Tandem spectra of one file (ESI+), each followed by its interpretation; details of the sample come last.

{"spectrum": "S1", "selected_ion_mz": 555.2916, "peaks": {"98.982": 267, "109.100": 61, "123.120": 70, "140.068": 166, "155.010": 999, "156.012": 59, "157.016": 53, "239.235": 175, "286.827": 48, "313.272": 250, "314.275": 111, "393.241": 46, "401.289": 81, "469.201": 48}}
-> Tentatively the lipid LPI 16:0 (C25H49O12P, [M+H-H2O]+). A better scan would help confirm this. Retention time: 6.0 min.
Assigned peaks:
  109.100 C8H13+
  155.010 C3H8O5P+
  239.235 C16H31O+
  313.272 C19H37O3+
  393.241 C19H38O6P+
  401.289 C22H41O6+

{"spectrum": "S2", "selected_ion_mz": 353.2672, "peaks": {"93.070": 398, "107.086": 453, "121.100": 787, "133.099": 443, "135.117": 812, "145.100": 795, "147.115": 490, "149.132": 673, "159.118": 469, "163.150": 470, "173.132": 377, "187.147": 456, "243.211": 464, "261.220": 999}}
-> C21H37O4+; most likely C21H36O4 as [M+H]+. No structure assigned. Retention time: 5.7 min.

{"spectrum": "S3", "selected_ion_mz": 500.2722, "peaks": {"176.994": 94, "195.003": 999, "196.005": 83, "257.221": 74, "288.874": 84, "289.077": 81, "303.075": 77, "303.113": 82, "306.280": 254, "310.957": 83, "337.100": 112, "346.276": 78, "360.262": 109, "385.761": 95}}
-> Ion formula probably C23H44NNaO7P+. Retention time: 5.5 min.
Assigned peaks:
  195.003 C3H9NaO6P+
  306.280 C20H36NO+
  360.262 C17H40NNaO3P+

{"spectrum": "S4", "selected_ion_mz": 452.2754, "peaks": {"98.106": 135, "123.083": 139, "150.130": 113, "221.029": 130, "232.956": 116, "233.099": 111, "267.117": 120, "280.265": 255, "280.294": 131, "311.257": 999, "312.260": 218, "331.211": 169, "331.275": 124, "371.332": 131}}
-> Ion formula probably C21H43NO7P+. Retention time: 5.5 min.

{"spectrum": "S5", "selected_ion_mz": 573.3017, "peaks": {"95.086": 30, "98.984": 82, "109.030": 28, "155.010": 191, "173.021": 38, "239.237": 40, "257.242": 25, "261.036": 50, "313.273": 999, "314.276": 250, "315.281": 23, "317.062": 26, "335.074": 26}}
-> Tentatively the lipid LPI 16:0 (C25H49O12P, [M+H]+). Retention time: 6.0 min.
Assigned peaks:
  98.984 H4O4P+
  155.010 C3H8O5P+
  239.237 C16H31O+
  261.036 C6H14O9P+
  313.273 C19H37O3+

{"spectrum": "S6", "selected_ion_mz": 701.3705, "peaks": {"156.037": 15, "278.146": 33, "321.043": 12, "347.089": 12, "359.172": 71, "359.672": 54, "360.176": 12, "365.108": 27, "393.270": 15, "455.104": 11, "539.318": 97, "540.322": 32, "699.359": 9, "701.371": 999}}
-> Ion formula probably C33H58NaO14+. Retention time: 5.6 min.
Assigned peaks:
  359.172 C17H27O8+
  365.108 C14H21O11+
  539.318 C27H48NaO9+
  701.371 C33H58NaO14+ (precursor)

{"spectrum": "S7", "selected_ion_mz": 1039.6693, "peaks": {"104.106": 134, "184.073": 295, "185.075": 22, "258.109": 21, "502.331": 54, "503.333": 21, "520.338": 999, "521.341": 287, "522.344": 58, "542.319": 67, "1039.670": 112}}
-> Ion formula probably C52H101N2O14P2+. Some main peaks are unassigned, so the spectrum may be mixed. Retention time: 6.0 min.

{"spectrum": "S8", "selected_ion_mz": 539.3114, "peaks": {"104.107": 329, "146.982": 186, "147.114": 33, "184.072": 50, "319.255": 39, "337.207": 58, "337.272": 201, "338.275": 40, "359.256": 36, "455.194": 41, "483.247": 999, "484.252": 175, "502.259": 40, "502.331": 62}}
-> Neutral losses: C4H8 to 483.247. Small ions: 104.107 C5H14NO+. Commonly read as 104.107 (choline), though other structures fit. Formula: undetermined. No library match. Retention time: 6.0 min.

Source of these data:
Sample origin: Homo sapiens
Acquired on: maXis
Preparation in this study: C18 reversed-phase LC-MS/MS, positive polarity, maXis instrument.
Material: stool
Clinical group: inflammatory bowel disease
Method: C18 LC-MS/MS, positive mode, maXis
Dataset: IBD Biobank Stool Samples - C18-LC-MS/MS Positive Polarity
MassIVE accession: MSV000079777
